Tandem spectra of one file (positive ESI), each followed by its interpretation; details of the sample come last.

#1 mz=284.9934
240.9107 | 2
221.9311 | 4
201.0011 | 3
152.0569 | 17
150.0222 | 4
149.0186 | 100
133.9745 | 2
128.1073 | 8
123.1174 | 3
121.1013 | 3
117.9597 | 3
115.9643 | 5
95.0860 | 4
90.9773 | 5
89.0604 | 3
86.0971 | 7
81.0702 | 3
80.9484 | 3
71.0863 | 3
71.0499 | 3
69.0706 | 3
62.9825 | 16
No confident match or formula. Retention 6.8 min.

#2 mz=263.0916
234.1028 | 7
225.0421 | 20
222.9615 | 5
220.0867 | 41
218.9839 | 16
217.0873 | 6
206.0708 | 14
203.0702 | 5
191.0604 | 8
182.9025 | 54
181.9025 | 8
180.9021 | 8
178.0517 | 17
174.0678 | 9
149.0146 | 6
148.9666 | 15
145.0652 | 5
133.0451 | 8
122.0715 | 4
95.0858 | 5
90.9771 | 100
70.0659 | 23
Losses from the precursor: HNCO to 220.0867. Low-mass fragments fit 95.0858 C7H11+. Retention 6.9 min.

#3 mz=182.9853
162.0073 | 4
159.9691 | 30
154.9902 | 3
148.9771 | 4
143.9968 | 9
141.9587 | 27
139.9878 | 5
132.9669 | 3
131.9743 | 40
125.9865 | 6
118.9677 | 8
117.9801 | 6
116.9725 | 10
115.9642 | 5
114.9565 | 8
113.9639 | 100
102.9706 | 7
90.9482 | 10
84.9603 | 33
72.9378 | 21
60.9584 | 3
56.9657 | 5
Likely inorganic or metal-containing ion. Retention 6.8 min.

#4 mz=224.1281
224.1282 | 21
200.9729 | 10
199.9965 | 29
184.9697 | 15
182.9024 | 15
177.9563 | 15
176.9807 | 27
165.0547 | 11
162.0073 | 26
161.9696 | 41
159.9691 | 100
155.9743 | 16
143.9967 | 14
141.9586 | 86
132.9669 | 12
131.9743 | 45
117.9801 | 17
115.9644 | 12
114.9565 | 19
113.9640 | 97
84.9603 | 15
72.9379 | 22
Tentative composition C12H18NO3+. This spectrum alone may not be enough to confirm it. Much of the strong signal is not assigned to this ion. Retention 6.8 min.

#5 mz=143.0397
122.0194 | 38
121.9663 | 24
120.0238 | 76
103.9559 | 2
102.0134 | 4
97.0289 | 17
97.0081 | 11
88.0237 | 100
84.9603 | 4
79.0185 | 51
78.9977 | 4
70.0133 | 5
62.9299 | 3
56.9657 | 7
No confident match or formula. Retention 6.9 min.

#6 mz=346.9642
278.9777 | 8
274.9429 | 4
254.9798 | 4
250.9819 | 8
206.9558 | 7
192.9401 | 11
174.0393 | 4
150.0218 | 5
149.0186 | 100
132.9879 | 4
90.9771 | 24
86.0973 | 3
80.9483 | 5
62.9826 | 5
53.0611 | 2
Likely inorganic or metal-containing ion. Retention 6.9 min.

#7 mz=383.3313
383.3304 | 100 (C27H43O+ (precursor))
366.3214 | 2
365.3226 | 2
286.9357 | 3
281.0994 | 2
268.9259 | 4
247.2425 | 3 (C18H31+)
213.1643 | 2 (C16H21+)
213.0731 | 3
175.1115 | 2 (C12H15O+)
163.1480 | 2 (C12H19+)
157.1012 | 4 (C12H13+)
135.1168 | 2 (C10H15+)
123.1172 | 2 (C9H15+)
109.1012 | 2 (C8H13+)
107.0859 | 2 (C8H11+)
107.0499 | 3 (C7H7O+)
95.0858 | 4 (C7H11+)
90.9771 | 4
83.0861 | 3 (C6H11+)
81.0704 | 18 (C6H9+)
64.9782 | 2
Ion C27H43O+, likely [M+H]+ of C27H42O; structure open. Likely class: Steroids and steroid derivatives. Retention 6.8 min.
Ranked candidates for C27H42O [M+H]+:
3,5-cholestadien-7-one, CC(C)CCCC(C)C1CCC2C3C(=O)C=C4C=CCCC4(C)C3CCC12C (0.26)
CC(C)CCCC(C)C1CCC2C3C=CC4=CC(O)C=CC4(C)C3CCC12C (0.16)
CC(C)CCCC(C)C1CCC2C3C(C=O)=C4C=CCCC4(C)C3CCC12C (0.05)
CC(C)CCCC(C)C1CCC2C3CC(=O)C4=CC=CCC4(C)C3CCC12C (0.05)
other (0.48)

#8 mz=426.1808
418.8217 | 4
409.1100 | 5
281.1256 | 12
281.0552 | 16
280.1225 | 98
262.1121 | 23
250.9382 | 7
245.0854 | 6
220.9355 | 15
197.0673 | 7
196.0650 | 100
189.0417 | 4 (C8H5N4O2+)
170.9777 | 4
164.8279 | 4
129.0549 | 5 (C6H9O3+)
118.0271 | 4
90.9772 | 31
85.0290 | 21 (C4H5O2+)
71.0498 | 17 (C4H7O+)
62.0078 | 4
Ion C18H28N5O5S+, likely [M+H]+ of C18H27N5O5S; structure open. Retention 6.7 min.

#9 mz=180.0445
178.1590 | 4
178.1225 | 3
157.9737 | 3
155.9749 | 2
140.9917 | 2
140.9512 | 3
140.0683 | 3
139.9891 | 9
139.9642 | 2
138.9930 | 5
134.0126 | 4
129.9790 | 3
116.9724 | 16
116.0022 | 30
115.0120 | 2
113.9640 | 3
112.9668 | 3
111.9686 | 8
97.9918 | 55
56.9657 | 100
Reads as calcium adduct ion (CaC6H10N3O+). Retention 6.9 min.

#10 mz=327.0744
302.9043 | 4
282.8837 | 8
268.9217 | 2
264.8735 | 8
254.8892 | 4
237.9070 | 3
236.8785 | 3
226.8925 | 4
226.0273 | 6 (C10H9ClNO3+)
210.0126 | 32
209.0188 | 13
208.0159 | 100 (C10H7ClNO2+)
201.0031 | 2
149.0187 | 8 (C3H5N2O5+)
123.1170 | 3
123.0814 | 2
102.0553 | 60 (C4H8NO2+)
98.9846 | 2
90.9773 | 2
89.0602 | 3
72.0814 | 2
70.0657 | 4 (C4H8N+)
Tentative composition C14H16ClN2O5+. Retention 6.8 min.

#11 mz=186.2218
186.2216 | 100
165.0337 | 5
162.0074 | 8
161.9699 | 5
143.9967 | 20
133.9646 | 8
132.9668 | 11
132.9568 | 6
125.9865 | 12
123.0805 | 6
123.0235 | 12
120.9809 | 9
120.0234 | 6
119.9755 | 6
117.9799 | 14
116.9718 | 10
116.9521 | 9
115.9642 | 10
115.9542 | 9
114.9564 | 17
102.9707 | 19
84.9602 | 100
Tentative composition C12H28N+. This spectrum alone may not be enough to confirm it. Much of the strong signal is not assigned to this ion. Retention 6.7 min.

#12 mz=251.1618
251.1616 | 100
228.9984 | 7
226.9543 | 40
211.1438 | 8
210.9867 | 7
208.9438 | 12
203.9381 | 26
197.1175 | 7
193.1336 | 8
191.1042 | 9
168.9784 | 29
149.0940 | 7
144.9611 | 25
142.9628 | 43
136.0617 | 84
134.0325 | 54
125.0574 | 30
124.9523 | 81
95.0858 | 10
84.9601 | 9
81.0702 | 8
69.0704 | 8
Low-mass fragments fit 136.0617 C5H6N5+, 95.0858 C7H11+, 81.0702 C6H9+, 69.0704 C5H9+. Commonly read as 136.0617 (protonated adenine), though other structures fit. Retention 6.7 min.

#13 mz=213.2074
213.2074 | 30 (C11H25N4+ (precursor))
211.1440 | 9
191.0403 | 9
172.9772 | 10
155.0455 | 8
150.9659 | 8
149.9612 | 9
149.9405 | 19
148.9683 | 15
147.9900 | 9
132.9028 | 28
130.1422 | 9
129.9794 | 8
129.1388 | 100 (C7H17N2+)
128.9507 | 11
112.1124 | 47 (C7H14N+)
105.0036 | 10
95.0861 | 9 (C7H11+)
88.9531 | 38
88.0763 | 8
85.0766 | 45 (C4H9N2+)
60.0815 | 9 (C3H10N+)
Tentative composition C11H25N4+. This spectrum alone may not be enough to confirm it. Retention 6.8 min.

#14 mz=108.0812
108.0811 | 86 (C7H10N+ (precursor))
96.0098 | 18
94.0611 | 6
93.0578 | 100 (C6H7N+•)
87.0046 | 58
86.0069 | 5
[M+H]+ of C7H9N; probably N-Methylaniline, CNc1ccccc1 or a near isomer. Likely class: Organonitrogen compounds. Retention 6.8 min.
Ranked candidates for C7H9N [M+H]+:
N-Methylaniline, CNc1ccccc1 (0.29)
other (0.71)

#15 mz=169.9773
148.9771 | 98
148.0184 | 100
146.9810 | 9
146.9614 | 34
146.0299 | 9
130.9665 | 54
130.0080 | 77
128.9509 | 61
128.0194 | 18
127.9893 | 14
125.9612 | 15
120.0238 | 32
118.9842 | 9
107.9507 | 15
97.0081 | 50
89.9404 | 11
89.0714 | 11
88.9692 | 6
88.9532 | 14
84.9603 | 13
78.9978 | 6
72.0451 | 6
Reads as iron adduct ion (FeC4H6N2O2+). Retention 6.8 min.

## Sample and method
Organism or sample type: Streptomyces nojiriensis
Mass spectrometer: Q Exactive HF
Study design: Test upload of LC-MS data from Streptomyces nojiriensis, strain JCM3382, with three runs that appear to be replicates.
This injection: strain: JCM3382
Data set: Test upload 20210730 test Data set
Tags: none
Repository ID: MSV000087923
